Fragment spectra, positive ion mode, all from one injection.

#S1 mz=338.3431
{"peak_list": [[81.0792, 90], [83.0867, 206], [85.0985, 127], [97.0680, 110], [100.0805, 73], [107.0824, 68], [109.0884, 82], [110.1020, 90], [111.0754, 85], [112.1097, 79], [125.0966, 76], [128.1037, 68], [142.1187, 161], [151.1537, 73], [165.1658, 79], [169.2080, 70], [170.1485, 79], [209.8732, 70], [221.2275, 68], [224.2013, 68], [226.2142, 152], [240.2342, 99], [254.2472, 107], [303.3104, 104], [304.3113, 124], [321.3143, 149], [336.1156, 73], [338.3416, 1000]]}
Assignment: Tentative composition C22H44NO+. RT = 7.8 min

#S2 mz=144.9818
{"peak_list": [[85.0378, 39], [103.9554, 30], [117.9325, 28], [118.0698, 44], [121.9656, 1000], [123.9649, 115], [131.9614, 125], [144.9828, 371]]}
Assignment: Reads as inorganic or metal-containing ion. RT = 8.3 min

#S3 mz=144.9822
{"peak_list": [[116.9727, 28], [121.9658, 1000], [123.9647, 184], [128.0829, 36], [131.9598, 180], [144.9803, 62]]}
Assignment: Reads as inorganic or metal-containing ion. RT = 8.9 min

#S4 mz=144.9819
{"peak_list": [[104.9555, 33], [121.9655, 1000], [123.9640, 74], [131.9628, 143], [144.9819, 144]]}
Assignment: Reads as inorganic or metal-containing ion. RT = 8.9 min

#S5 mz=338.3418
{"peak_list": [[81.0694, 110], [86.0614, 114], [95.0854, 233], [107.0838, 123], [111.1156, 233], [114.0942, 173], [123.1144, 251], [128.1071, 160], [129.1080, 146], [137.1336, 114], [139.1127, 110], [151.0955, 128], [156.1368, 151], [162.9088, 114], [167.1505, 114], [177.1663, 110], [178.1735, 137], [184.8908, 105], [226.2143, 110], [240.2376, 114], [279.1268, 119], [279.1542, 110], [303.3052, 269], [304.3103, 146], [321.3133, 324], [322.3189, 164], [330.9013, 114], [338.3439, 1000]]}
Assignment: Mass differences fit NH3 to 321.3133, H2O + NH3 to 303.3052. Formula: undetermined. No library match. RT = 7.7 min

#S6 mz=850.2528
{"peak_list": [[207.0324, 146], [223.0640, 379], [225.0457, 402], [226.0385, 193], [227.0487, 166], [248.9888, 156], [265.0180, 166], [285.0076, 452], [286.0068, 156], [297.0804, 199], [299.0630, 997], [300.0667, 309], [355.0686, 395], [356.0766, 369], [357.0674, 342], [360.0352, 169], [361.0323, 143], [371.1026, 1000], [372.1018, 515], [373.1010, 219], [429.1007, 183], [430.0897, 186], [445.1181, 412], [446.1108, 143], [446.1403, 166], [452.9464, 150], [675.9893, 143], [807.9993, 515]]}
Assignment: Reads as siloxane background ion. RT = 8.9 min

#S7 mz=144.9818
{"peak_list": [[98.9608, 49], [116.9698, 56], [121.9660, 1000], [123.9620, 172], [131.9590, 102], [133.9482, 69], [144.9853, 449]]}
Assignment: Reads as inorganic or metal-containing ion. RT = 8.2 min

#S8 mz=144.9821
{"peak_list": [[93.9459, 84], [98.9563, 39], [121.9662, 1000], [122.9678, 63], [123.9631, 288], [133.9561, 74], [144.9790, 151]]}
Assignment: Reads as inorganic or metal-containing ion. RT = 8.1 min

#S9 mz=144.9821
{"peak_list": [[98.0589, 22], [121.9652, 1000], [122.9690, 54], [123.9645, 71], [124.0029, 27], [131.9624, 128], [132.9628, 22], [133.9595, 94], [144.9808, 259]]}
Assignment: Reads as inorganic or metal-containing ion. RT = 8.8 min

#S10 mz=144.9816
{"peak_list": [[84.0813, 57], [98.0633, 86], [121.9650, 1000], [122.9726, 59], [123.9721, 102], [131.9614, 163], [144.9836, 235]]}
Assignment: Reads as inorganic or metal-containing ion. RT = 8.3 min

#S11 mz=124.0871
{"peak_list": [[95.0478, 38, "C4H5N3+•"], [115.9574, 29], [124.0856, 1000, "precursor"]]}
Assignment: The ion is C6H10N3+. This scan alone may not settle the call. RT = 8.8 min.
Ranked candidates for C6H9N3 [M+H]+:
3-methyl-2-methylidenepyrazin-1-amine, C=C1C(C)=NC=CN1N 0.30
5,5-dimethyl-1,2,4-triazepine, CC1(C)C=CN=NC=N1 0.04
2,3,5,6-tetrahydroimidazo[1,2-a]pyrimidine, C1=NC2=NCCN2CC1 0.04
not listed 0.62

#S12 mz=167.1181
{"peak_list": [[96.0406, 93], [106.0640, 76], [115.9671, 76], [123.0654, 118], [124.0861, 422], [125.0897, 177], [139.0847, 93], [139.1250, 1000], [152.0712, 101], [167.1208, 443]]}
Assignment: Tentative composition C9H15N2O+. This scan alone may not settle the call. RT = 8.8 min

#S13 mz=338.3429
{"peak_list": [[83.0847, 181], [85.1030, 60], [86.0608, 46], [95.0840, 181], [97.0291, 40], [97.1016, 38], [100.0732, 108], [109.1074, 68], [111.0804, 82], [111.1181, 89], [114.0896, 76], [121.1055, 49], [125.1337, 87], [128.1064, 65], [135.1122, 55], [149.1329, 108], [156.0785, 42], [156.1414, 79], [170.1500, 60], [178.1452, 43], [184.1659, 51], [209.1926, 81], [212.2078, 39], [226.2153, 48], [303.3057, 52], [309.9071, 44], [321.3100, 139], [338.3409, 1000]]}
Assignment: Probably FA 22:1 amide, C22H43NO, as [M+H]+. RT = 7.7 min

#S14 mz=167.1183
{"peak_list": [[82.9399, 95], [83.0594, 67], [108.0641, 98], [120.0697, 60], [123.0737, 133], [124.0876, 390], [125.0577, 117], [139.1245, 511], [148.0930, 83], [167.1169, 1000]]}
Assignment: Tentative composition C9H15N2O+. This scan alone may not settle the call. RT = 8.7 min

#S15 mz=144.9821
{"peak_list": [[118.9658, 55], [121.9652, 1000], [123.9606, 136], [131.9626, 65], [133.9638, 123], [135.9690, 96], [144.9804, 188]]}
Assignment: Reads as inorganic or metal-containing ion. RT = 8.1 min

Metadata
Species named by the depositors: Homo sapiens
Mass spectrometer: maXis
Preparation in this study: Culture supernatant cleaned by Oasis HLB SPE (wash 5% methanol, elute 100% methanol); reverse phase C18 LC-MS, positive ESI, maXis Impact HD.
Sample metadata: strain: Parabacteroides merdae CL03T12C32; medium: reinforced clostridial medium; material: culture supernatant; setting: anaerobic; method: C18 reverse phase, positive ESI, maXis Impact HD; extract: SPE, 100% methanol elution
Data set: HMP cultures full set
Keywords: bacteria, cultures, gut
